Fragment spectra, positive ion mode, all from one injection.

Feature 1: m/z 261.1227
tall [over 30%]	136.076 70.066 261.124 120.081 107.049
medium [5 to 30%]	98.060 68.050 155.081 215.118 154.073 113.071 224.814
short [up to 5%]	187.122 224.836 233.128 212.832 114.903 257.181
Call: [M+H]+ of C14H16N2O3; probably cyclo(tyrosyl-prolyl), O=C1NC(Cc2ccc(O)cc2)C(=O)N2CCCC12 or a near isomer. Class: Carboxylic acids and derivatives. (p = 0.88). RT 140 s.
Structure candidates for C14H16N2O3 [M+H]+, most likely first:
0.88 cyclo(tyrosyl-prolyl), O=C1NC(Cc2ccc(O)cc2)C(=O)N2CCCC12
0.12 other
Assigned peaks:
261.124: C14H17N2O3+ precursor
215.118: C13H15N2O+
155.081: C7H11N2O2+
136.076: C8H10NO+
120.081: C8H10N+
113.071: C5H9N2O+
107.049: C7H7O+
98.060: C5H8NO+
70.066: C4H8N+
68.050: C4H6N+

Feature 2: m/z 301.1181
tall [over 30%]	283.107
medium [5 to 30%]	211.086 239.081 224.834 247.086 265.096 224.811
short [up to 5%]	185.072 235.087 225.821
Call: [M+H]+ of C16H16N2O4; best candidate, uncertain: 3,4,5-trihydroxy-1-(9H-pyrido[3,4-b]indol-1-yl)pentan-1-one, O=C(CC(O)C(O)CO)c1nccc2c1[nH]c1ccccc12. Class: Harmala alkaloids. (p = 0.63). RT 141 s.
Structure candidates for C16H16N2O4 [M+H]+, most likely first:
0.63 3,4,5-trihydroxy-1-(9H-pyrido[3,4-b]indol-1-yl)pentan-1-one, O=C(CC(O)C(O)CO)c1nccc2c1[nH]c1ccccc12
0.03 3,4,5-trihydroxy-2-(9H-pyrido[3,4-b]indol-1-yl)pentanal, O=CC(c1nccc2c1[nH]c1ccccc12)C(O)C(O)CO
0.34 other
Assigned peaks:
283.107: C16H15N2O3+
239.081: C14H11N2O2+
235.087: C15H11N2O+
211.086: C13H11N2O+
185.072: C11H9N2O+

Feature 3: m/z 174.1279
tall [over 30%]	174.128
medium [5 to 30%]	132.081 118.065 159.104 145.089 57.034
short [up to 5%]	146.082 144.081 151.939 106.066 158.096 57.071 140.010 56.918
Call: Likely 2,2,4-Trimethyl-1,2-dihydroquinoline, CC1=CC(C)(C)Nc2ccccc21 (C12H15N, [M+H]+). (p = 0.75). RT 142 s.
Structure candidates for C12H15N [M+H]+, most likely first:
0.75 2,2,4-Trimethyl-1,2-dihydroquinoline, CC1=CC(C)(C)Nc2ccccc21
0.25 other
Assigned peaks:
174.128: C12H16N+ precursor
159.104: C11H13N+•
158.096: C11H12N+
145.089: C10H11N+•
144.081: C10H10N+
132.081: C9H10N+
118.065: C8H8N+
106.066: C7H8N+
57.071: C4H9+

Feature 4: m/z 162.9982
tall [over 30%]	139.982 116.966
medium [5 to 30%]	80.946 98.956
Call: Likely inorganic or metal-containing ion. (p = 0.80). RT 142 s.

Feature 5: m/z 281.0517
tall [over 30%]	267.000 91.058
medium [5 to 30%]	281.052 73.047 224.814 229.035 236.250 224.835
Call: Likely siloxane background ion. (p = 0.95). RT 143 s.

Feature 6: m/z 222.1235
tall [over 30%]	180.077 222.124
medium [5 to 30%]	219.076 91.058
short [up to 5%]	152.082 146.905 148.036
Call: Best ion formula, uncertain: C11H16N3O2+. (p = 0.63). RT 146 s.
Assigned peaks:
222.124: C11H16N3O2+ precursor
180.077: C8H10N3O2+

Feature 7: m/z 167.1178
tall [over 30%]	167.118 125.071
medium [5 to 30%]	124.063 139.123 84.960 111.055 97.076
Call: Likely 3-Isobutyl-2-methoxypyrazine, COc1nccnc1CC(C)C (C9H14N2O, [M+H]+). Class: Diazines. (p = 0.75). RT 150 s.
Structure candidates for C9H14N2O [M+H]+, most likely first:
0.75 3-Isobutyl-2-methoxypyrazine, COc1nccnc1CC(C)C
0.04 5-methyl-3-(2-methylpropyl)-1H-pyrazin-2-one, Cc1c[nH]c(=O)c(CC(C)C)n1
0.21 other
Assigned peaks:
167.118: C9H15N2O+ precursor
139.123: C8H15N2+
125.071: C6H9N2O+
124.063: C6H8N2O+•
111.055: C5H7N2O+ (piece *c1nccnc1OC)
97.076: C5H9N2+

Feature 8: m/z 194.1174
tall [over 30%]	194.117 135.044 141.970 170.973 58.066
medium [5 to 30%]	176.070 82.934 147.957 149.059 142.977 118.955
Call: Ion formula C11H16NO2+; adduct and structure open. This scan alone may not settle the call. (p = 0.98). RT 150 s.
Assigned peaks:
194.117: C11H16NO2+ precursor
149.059: C9H9O2+
135.044: C8H7O2+
58.066: C3H8N+

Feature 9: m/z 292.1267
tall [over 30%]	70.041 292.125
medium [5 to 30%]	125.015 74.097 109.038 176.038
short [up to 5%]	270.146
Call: Low-mass fragments fit 74.097 C4H12N+, 70.041 C2H4N3+. RT 157 s.

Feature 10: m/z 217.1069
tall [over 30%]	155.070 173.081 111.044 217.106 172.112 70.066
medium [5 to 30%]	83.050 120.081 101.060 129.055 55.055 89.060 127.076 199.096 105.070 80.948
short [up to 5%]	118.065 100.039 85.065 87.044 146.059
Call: Mass differences fit C6H10O5 to 55.055. Low-mass fragments fit 173.081 C8H13O4+, 155.070 C8H11O3+, 129.055 C6H9O3+, 127.076 C7H11O2+, 120.081 C8H10N+, 111.044 C6H7O2+, 101.060 C5H9O2+, 89.060 C4H9O2+, 83.050 C5H7O+, 70.066 C4H8N+. Commonly read as 120.081 (phenylalanine immonium), 70.066 (proline immonium), though other structures fit. RT 158 s.

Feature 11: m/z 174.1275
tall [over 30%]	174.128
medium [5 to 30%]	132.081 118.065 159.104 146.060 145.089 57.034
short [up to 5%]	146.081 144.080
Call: Likely 2,2,4-Trimethyl-1,2-dihydroquinoline, CC1=CC(C)(C)Nc2ccccc21 (C12H15N, [M+H]+). (p = 0.77). RT 158 s.
Structure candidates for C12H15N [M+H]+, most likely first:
0.77 2,2,4-Trimethyl-1,2-dihydroquinoline, CC1=CC(C)(C)Nc2ccccc21
0.23 other
Assigned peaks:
174.128: C12H16N+ precursor
159.104: C11H13N+•
145.089: C10H11N+•
144.080: C10H10N+
132.081: C9H10N+
118.065: C8H8N+

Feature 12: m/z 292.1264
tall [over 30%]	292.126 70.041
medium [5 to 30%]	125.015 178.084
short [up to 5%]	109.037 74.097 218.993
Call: Best ion formula, uncertain: C12H19N3NaO4+. This scan alone may not settle the call. (p = 0.88). RT 163 s.
Assigned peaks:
292.126: C12H19N3NaO4+ precursor
178.084: C8H13NNaO2+
109.037: C3H6N2NaO+
74.097: C4H12N+

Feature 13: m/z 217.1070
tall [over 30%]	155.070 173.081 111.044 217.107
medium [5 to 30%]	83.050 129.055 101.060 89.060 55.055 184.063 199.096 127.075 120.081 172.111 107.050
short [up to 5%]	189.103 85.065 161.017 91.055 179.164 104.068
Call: [M+H]+ of C10H16O5; best candidate, uncertain: Lactone G (AA-DEG), O=C1CCCCC(=O)OCCOCCO1. (p = 0.61). RT 163 s.
Structure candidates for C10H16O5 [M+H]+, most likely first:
0.61 Lactone G (AA-DEG), O=C1CCCCC(=O)OCCOCCO1
0.39 other
Assigned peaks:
217.107: C10H17O5+ precursor
199.096: C10H15O4+
173.081: C8H13O4+
155.070: C8H11O3+
129.055: C6H9O3+
127.075: C7H11O2+
111.044: C6H7O2+
107.050: C7H7O+
101.060: C5H9O2+
91.055: C7H7+
89.060: C4H9O2+
85.065: C5H9O+
83.050: C5H7O+
55.055: C4H7+

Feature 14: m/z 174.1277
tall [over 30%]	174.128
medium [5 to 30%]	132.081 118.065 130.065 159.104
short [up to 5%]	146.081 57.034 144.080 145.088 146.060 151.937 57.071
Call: [M+H]+ of C12H15N; best candidate, uncertain: 2,2,4-Trimethyl-1,2-dihydroquinoline, CC1=CC(C)(C)Nc2ccccc21. (p = 0.69). RT 164 s.
Structure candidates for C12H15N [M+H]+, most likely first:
0.69 2,2,4-Trimethyl-1,2-dihydroquinoline, CC1=CC(C)(C)Nc2ccccc21
0.31 other
Assigned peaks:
174.128: C12H16N+ precursor
159.104: C11H13N+•
145.088: C10H11N+•
144.080: C10H10N+
132.081: C9H10N+
130.065: C9H8N+
118.065: C8H8N+
57.071: C4H9+

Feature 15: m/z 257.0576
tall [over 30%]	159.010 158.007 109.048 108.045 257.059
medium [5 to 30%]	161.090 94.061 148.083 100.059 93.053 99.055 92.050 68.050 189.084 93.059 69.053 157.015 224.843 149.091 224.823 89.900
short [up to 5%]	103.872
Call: Low-mass fragments fit 108.045 C6H6NO+, 99.055 C4H7N2O+, 92.050 C6H6N+, 68.050 C4H6N+. RT 171 s.

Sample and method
Source: Bacillus subtilis
Mass spectrometer: Q Exactive HF
Preparation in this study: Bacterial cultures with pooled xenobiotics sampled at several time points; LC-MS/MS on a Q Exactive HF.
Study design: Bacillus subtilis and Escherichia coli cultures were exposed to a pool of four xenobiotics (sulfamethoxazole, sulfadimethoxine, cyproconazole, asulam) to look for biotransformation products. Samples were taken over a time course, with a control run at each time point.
Method: Q Exactive HF
Time: time point 5
Project: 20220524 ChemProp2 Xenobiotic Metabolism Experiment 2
